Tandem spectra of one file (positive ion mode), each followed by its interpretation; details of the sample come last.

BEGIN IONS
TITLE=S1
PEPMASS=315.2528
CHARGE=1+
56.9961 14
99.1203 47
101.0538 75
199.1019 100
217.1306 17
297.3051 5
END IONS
Composition C18H35O4+; not identified further. This scan alone may not settle the call. Much of the strong signal is not assigned to this ion. tR 22.6 min.

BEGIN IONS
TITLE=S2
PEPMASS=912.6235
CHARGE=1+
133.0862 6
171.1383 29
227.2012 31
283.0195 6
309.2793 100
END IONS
C46H90NO16+; most likely C46H86O16 as [M+NH4]+. No structure assigned. Estimated probability 0.82. tR 22.6 min.
Ranked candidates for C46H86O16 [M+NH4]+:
- CCCCCCCCC=CCCCCCCCC(=O)OCCOCCOCCOCCOCCOCCOCCOCCOCCOCCOCCOC(=O)CCCCC(=O)O (in silico), p=16%
- not listed, p=84%
Peaks:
- 309.2793: C20H37O2+
- 227.2012: C14H27O2+
- 171.1383: C10H19O2+
- 133.0862: C6H13O3+

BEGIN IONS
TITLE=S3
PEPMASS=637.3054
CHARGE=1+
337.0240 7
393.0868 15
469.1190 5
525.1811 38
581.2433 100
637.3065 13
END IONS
Mass differences fit C4H8 to 581.2433. Formula candidates: C33H51O8P2+ (score 0.30, explains 100%). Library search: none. tR 22.7 min.

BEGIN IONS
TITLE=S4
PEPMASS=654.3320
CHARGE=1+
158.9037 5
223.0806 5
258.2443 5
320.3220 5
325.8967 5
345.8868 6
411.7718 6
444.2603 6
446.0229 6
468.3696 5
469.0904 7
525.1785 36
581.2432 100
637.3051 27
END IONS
Tentative composition C33H54NO8P2+. Estimated probability 0.58. tR 22.7 min.
Ranked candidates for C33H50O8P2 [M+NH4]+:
- CC(C)(C)c1ccc(OP2(=O)OCC3(CO2)COP(=O)(Oc2ccc(C(C)(C)C)cc2C(C)(C)C)OC3)c(C(C)(C)C)c1, p=33%
- not listed, p=67%
Peaks:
- 637.3051: C33H51O8P2+ loss of NH3
- 581.2432: C29H43O8P2+ loss of C4H11N
- 525.1785: C25H35O8P2+
- 468.3696: C27H50NO5+

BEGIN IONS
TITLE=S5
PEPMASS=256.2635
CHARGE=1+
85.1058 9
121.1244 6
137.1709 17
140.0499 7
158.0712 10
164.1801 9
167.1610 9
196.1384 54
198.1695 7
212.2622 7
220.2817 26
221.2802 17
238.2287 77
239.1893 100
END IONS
Tentative composition C16H34NO+. Much of the strong signal is not assigned to this ion. tR 22.8 min.

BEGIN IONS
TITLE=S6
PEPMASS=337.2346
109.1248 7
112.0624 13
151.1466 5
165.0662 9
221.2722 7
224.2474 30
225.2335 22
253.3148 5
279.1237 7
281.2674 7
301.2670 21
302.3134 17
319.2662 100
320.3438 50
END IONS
Composition C18H34NaO4+; not identified further. This ion alone may not settle the call. Much of the strong signal is not assigned to this ion. tR 22.8 min.

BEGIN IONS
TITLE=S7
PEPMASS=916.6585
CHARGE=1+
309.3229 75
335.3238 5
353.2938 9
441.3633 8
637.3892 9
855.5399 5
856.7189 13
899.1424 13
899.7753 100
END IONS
Tentative composition C46H94NO16+. This scan alone may not settle the call. Much of the strong signal is not assigned to this ion. tR 22.9 min.

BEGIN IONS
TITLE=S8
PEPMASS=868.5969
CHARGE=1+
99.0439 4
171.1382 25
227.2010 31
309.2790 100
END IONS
Tentative composition C44H86NO15+. This scan alone may not settle the call. Estimated probability 0.73. tR 23.0 min.
Ranked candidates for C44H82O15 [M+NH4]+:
- CCCCCCCCC=CCCCCCCCC(=O)OCCOCCOCCOCCOCCOCCOCCOCCOCCOCCOC(=O)CCCCC(=O)O (in silico), p=11%
- not listed, p=89%
Peaks:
- 309.2790: C20H37O2+
- 227.2010: C14H27O2+
- 171.1382: C10H19O2+
- 99.0439: C5H7O2+

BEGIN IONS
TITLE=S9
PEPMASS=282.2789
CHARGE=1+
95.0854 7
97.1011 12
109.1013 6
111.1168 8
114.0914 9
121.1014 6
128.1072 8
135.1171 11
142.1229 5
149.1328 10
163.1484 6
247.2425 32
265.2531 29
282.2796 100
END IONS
Tentatively the lipid FA 18:1 amide (C18H35NO, [M+H]+). Estimated probability 0.53. tR 23.2 min.
Peaks:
- 282.2796: precursor
- 265.2531: C18H33O+ loss of NH3
- 247.2425: C18H31+ loss of H2O + NH3
- 149.1328: C11H17+
- 142.1229: C8H16NO+
- 135.1171: C10H15+
- 128.1072: C7H14NO+
- 121.1014: C9H13+
- 114.0914: C6H12NO+
- 111.1168: C8H15+
- 109.1013: C8H13+
- 97.1011: C7H13+
- 95.0854: C7H11+

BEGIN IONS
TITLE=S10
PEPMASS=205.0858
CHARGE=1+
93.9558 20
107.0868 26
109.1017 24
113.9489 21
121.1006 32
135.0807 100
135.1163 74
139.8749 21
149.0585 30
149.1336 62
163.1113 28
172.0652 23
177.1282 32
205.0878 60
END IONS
Composition C12H13O3+; not identified further. This scan alone may not settle the call. tR 23.2 min.

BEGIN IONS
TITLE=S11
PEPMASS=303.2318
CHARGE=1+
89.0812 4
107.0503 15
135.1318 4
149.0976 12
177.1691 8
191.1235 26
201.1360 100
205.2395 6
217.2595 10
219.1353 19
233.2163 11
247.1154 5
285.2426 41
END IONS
Tentative composition C20H31O2+. This scan alone may not settle the call. Much of the strong signal is not assigned to this ion. tR 23.2 min.

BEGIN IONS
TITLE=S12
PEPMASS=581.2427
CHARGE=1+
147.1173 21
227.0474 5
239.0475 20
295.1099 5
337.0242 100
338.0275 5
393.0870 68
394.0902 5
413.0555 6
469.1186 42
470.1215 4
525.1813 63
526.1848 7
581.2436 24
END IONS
Mass differences fit C4H8 to 525.1813. By mass alone: 147.1173 C11H15+. No confident formula. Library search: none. tR 23.2 min.

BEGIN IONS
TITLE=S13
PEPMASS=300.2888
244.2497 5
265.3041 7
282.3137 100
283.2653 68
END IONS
Tentative composition C18H38NO2+. This scan alone may not settle the call. Much of the strong signal is not assigned to this ion. tR 23.3 min.

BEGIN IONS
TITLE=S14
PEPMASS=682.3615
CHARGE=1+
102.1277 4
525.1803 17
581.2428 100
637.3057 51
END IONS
Mass differences fit C2H7N to 637.3057. Formula candidates: C35H56NO10S+ (score 0.12, explains 96%); C31H56NO15+ (score 0.10, explains 96%). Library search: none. tR 23.3 min.

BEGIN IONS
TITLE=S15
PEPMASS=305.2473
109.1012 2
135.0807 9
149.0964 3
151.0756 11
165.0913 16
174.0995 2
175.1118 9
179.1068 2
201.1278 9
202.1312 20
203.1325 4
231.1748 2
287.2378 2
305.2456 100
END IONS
By mass alone: 149.0964 C10H13O+, 135.0807 C9H11O+, 109.1012 C8H13+. No confident formula. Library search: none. tR 23.4 min.

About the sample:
Sample origin: Homo sapiens
MS platform: LTQ Orbitrap Velos
Sample metadata: extract: MPLEx chloroform phase (lipids); time: 0 h; method: lipidomics, positive mode, HSS T3 column, LTQ Orbitrap Velos; treatment: mock infection; material: primary human microvascular endothelial cells
Data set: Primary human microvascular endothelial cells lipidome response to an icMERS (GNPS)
Tags: omics, lipidomics, MERS-CoV
